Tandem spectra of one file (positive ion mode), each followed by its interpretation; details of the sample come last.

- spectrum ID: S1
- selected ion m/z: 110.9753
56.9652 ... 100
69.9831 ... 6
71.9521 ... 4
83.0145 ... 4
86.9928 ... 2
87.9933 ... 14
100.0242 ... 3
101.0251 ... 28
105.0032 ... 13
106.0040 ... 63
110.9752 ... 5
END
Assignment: Reads as calcium adduct ion (CaC3H3O2+). Elutes at 21 s.

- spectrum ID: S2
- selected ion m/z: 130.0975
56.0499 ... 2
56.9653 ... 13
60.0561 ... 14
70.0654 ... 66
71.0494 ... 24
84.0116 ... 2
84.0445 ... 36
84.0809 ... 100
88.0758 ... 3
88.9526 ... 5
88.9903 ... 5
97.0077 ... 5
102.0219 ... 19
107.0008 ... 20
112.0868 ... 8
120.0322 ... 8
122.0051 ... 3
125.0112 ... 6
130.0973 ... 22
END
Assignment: The ion is C5H12N3O+. Elutes at 22 s.

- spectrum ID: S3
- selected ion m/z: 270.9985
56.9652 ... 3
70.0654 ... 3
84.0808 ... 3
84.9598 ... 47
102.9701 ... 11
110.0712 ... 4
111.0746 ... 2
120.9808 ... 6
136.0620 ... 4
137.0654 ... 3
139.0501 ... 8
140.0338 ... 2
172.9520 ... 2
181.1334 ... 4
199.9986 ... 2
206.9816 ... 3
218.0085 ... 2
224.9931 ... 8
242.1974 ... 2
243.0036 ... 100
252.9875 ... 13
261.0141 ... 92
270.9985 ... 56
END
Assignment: Reads as calcium adduct ion (CaC6H7N4O6+). Elutes at 22 s.

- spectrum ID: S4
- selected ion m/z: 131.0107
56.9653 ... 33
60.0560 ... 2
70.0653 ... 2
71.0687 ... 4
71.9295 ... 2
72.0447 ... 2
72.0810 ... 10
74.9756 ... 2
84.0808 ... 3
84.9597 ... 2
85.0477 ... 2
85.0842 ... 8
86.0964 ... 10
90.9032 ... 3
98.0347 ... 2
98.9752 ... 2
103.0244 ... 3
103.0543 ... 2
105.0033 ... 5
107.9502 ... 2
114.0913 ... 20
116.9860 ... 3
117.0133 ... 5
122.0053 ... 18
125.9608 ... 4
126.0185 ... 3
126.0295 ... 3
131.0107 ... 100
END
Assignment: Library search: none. No confident formula. Elutes at 22 s.

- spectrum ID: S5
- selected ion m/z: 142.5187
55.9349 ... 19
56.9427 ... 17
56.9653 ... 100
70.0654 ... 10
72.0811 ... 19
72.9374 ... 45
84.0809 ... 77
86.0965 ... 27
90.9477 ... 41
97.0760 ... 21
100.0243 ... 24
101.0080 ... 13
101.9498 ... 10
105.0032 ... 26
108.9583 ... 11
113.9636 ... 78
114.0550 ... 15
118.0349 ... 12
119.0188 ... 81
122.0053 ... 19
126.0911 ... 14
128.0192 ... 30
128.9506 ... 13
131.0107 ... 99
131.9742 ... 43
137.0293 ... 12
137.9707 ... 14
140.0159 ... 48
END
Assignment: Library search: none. No confident formula. Elutes at 23 s.

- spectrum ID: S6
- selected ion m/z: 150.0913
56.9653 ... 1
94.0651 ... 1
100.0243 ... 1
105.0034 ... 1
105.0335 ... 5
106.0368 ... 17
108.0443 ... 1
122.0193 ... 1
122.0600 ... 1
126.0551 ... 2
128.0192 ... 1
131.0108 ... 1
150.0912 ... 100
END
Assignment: Best ion formula, uncertain: C9H12NO+. Elutes at 24 s.

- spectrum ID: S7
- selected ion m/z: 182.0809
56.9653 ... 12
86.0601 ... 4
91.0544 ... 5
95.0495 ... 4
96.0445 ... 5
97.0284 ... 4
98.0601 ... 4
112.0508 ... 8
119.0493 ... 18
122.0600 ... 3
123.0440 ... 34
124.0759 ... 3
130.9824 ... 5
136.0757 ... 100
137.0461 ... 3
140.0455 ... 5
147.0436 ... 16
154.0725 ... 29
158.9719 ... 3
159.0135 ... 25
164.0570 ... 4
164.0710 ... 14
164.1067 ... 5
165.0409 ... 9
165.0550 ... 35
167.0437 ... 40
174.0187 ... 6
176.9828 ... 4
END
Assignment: [M+H]+ of C9H11NO3; best candidate, uncertain: Tyrosine, NC(Cc1ccc(O)cc1)C(=O)O. Elutes at 24 s.
Structure candidates for C9H11NO3 [M+H]+, most likely first: Tyrosine, NC(Cc1ccc(O)cc1)C(=O)O (0.56); o-Tyrosine, NC(Cc1ccccc1O)C(=O)O (0.10); 3-Hydroxyphenylalanine, NC(Cc1cccc(O)c1)C(=O)O (0.03); other (0.31)
Fragment ions: 91.0544 C7H7+ (C2H5NO3 lost); 95.0495 C6H7O+ (C3H5NO2 lost); 96.0445 C5H6NO+ (C4H6O2 lost); 97.0284 C5H5O2+ (C4H7NO lost); 119.0493 C8H7O+ (CH5NO2 lost); 123.0440 C7H7O2+ (C2H5NO lost); 136.0757 C8H10NO+ (CH2O2 lost); 147.0436 C9H7O2+ (H2O + NH3 lost); 164.0710 C9H10NO2+ (H2O lost); 165.0550 C9H9O3+ (NH3 lost)

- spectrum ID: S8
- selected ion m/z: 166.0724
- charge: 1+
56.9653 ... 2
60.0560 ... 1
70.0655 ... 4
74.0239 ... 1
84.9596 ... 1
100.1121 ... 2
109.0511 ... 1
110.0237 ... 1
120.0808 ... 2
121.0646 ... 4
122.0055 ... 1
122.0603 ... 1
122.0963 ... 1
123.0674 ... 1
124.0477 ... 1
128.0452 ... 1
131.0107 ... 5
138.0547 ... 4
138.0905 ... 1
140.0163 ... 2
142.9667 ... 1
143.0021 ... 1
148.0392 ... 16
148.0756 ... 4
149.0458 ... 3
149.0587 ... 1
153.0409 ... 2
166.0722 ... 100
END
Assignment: The ion is C6H8N5O+. A better scan would help confirm this. Elutes at 25 s.

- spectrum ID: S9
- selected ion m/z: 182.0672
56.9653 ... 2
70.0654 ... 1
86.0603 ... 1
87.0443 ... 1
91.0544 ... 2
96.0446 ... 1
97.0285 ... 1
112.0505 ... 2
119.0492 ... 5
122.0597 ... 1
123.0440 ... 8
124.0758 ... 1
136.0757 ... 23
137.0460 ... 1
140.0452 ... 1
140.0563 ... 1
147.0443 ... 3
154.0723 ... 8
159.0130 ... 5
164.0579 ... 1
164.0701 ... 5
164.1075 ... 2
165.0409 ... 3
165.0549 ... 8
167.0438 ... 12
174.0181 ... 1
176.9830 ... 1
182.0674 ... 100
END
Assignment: Ion C6H8N5O2+, likely [M+H]+ of C6H7N5O2; structure open. Elutes at 25 s.

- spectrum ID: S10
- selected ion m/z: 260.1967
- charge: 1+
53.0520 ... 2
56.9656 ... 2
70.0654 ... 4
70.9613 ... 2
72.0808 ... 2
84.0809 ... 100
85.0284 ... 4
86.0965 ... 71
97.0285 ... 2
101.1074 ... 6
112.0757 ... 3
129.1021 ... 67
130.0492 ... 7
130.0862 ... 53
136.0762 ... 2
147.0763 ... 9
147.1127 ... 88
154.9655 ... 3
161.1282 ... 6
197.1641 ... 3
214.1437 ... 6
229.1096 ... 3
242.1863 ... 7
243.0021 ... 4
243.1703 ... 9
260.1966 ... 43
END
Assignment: Tentatively H-Lys-Leu-OH, CC(C)CC(NC(=O)C(N)CCCCN)C(=O)O or a related isomer (C12H25N3O3, [M+H]+). Elutes at 26 s.
Structure candidates for C12H25N3O3 [M+H]+, most likely first: H-Lys-Leu-OH, CC(C)CC(NC(=O)C(N)CCCCN)C(=O)O (0.55); Lysyl-Isoleucine, CCC(C)C(NC(=O)C(N)CCCCN)C(=O)O (0.04); other (0.41)
Fragment ions: 84.0809 C5H10N+; 85.0284 C4H5O2+; 86.0965 C5H12N+; 101.1074 C5H13N2+; 129.1021 C6H13N2O+; 130.0492 C5H8NO3+; 130.0862 C6H12NO2+; 147.0763 C5H11N2O3+; 147.1127 C6H15N2O2+; 161.1282 C7H17N2O2+ (C5H9NO lost); 214.1437 C11H20NO3+ (CH6N2 lost); 242.1863 C12H24N3O2+ (H2O lost); 243.1703 C12H23N2O3+ (NH3 lost); 260.1966 C12H26N3O3+ (precursor)

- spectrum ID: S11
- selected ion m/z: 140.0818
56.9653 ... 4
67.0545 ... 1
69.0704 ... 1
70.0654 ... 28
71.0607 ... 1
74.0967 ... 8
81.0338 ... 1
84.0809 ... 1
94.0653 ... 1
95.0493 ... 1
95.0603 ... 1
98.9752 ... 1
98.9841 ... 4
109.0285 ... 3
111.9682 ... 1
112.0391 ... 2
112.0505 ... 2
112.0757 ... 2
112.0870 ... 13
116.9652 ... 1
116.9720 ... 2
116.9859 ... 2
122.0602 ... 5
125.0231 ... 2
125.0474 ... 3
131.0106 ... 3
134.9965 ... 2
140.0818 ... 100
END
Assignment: Ion C6H10N3O+, likely [M+H]+ of C6H9N3O; structure open. Elutes at 26 s.
Fragment ions: 70.0654 C4H8N+ (C2H2N2O lost); 71.0607 C3H7N2+ (C3H3NO lost); 84.0809 C5H10N+ (CN2O lost); 112.0505 C4H6N3O+ (C2H4 lost); 112.0870 C5H10N3+ (CO lost); 140.0818 C6H10N3O+ (precursor)

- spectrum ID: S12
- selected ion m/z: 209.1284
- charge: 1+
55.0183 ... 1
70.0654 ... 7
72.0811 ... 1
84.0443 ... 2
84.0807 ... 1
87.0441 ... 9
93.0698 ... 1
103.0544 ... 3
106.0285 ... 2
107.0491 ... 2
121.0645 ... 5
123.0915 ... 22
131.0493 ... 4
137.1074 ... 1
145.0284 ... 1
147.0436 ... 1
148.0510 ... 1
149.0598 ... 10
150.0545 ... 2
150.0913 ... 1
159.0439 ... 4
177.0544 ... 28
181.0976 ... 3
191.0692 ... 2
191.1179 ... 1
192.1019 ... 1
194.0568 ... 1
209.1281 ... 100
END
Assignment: The ion is C11H17N2O2+. Elutes at 27 s.
Fragment ions: 70.0654 C4H8N+; 72.0811 C4H10N+; 84.0443 C4H6NO+; 84.0807 C5H10N+; 87.0441 C4H7O2+; 103.0544 C8H7+; 106.0285 C6H4NO+; 107.0491 C7H7O+; 121.0645 C8H9O+ (C3H8N2O lost); 123.0915 C7H11N2+ (C4H6O2 lost); 131.0493 C9H7O+ (C2H10N2O lost); 137.1074 C8H13N2+ (C3H4O2 lost); 149.0598 C9H9O2+ (C2H8N2 lost); 150.0545 C8H8NO2+ (C3H9N lost); 150.0913 C9H12NO+ (C2H5NO lost); 181.0976 C9H13N2O2+ (C2H4 lost); 191.1179 C11H15N2O+ (H2O lost); 192.1019 C11H14NO2+ (NH3 lost); 209.1281 C11H17N2O2+ (precursor)

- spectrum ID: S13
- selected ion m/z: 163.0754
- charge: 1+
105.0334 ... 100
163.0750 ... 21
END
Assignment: Ion C10H11O2+, likely [M+H]+ of C10H10O2; structure open. Elutes at 28 s.
Structure candidates for C10H10O2 [M+H]+, most likely first: Benzoylacetone, CC(=O)CC(=O)c1ccccc1 (0.30); Allyl benzoate, C=CCOC(=O)c1ccccc1 (0.21); 1-(7-methoxycyclohepta-1,3,4,6-tetraen-1-yl)ethanone, COC1=CC=C=CC=C1C(C)=O (0.10); other (0.39)
Fragment ions: 105.0334 C7H5O+ (C3H6O lost); 163.0750 C10H11O2+ (precursor)

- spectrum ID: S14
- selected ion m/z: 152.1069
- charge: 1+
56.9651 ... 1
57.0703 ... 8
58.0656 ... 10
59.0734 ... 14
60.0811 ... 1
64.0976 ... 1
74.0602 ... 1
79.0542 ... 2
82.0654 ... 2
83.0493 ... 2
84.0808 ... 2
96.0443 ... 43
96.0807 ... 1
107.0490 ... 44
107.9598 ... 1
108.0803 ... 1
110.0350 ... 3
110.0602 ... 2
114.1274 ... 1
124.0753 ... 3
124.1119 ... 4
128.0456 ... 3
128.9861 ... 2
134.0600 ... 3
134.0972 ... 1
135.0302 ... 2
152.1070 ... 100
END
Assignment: The ion is C9H14NO+. A better scan would help confirm this. Elutes at 32 s.
Structure candidates for C9H13NO [M+H]+, most likely first: Gepefrine, CC(N)Cc1cccc(O)c1 (0.09); 2-methylidene-3-(2-methylprop-2-enylidene)morpholine, C=C(C)C=C1NCCOC1=C (0.05); other (0.86)
Fragment ions: 57.0703 C4H9+ (C5H5NO lost); 58.0656 C3H8N+ (C6H6O lost); 79.0542 C6H7+ (C3H7NO lost); 82.0654 C5H8N+ (C4H6O lost); 83.0493 C5H7O+ (C4H7N lost); 84.0808 C5H10N+ (C4H4O lost); 96.0443 C5H6NO+ (C4H8 lost); 107.0490 C7H7O+ (C2H7N lost); 124.0753 C7H10NO+ (C2H4 lost); 124.1119 C8H14N+ (CO lost); 152.1070 C9H14NO+ (precursor)

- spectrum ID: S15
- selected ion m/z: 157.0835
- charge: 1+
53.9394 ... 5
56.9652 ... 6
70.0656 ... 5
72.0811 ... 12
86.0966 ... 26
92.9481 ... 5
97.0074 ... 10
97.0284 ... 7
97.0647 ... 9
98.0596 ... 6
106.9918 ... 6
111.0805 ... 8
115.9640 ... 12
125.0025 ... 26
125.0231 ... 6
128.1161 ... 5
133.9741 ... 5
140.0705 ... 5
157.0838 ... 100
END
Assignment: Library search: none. No confident formula. Low-mass fragments fit 98.0596 C5H8NO+, 97.0284 C5H5O2+. Elutes at 36 s.

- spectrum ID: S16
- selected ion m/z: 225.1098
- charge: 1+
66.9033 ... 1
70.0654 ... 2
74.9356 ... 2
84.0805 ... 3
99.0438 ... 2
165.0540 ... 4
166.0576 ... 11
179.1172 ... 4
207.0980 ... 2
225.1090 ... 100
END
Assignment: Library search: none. No confident formula. Low-mass fragments fit 99.0438 C5H7O2+, 84.0805 C5H10N+, 70.0654 C4H8N+. Elutes at 38 s.

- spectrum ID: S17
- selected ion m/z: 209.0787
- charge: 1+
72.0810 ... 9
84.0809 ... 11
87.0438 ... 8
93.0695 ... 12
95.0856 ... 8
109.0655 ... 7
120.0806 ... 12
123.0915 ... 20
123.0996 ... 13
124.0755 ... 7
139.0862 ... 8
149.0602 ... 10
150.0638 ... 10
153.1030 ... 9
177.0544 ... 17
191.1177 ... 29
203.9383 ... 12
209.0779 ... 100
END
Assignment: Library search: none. No confident formula. Low-mass fragments fit 139.0862 C7H11N2O+, 95.0856 C7H11+, 93.0695 C7H9+, 87.0438 C4H7O2+, 72.0810 C4H10N+. Elutes at 40 s.

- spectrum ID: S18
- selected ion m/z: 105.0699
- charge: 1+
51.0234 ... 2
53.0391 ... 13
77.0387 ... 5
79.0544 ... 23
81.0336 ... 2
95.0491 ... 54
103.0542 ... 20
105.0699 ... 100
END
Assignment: The ion is C8H9+. Elutes at 40 s.

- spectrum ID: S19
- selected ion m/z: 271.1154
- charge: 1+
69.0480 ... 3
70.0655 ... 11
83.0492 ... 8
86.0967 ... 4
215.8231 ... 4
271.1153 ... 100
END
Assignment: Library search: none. No confident formula. Low-mass fragments fit 86.0967 C5H12N+, 83.0492 C5H7O+, 70.0655 C4H8N+. Elutes at 43 s.

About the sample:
Source given for the study: environmental samples
Instrument: Q Exactive
Study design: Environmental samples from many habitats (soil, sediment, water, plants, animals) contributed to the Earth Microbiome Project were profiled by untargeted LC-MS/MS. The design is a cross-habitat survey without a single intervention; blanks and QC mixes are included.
Method: C18 reversed-phase, positive mode, Q Exactive DDA
Study: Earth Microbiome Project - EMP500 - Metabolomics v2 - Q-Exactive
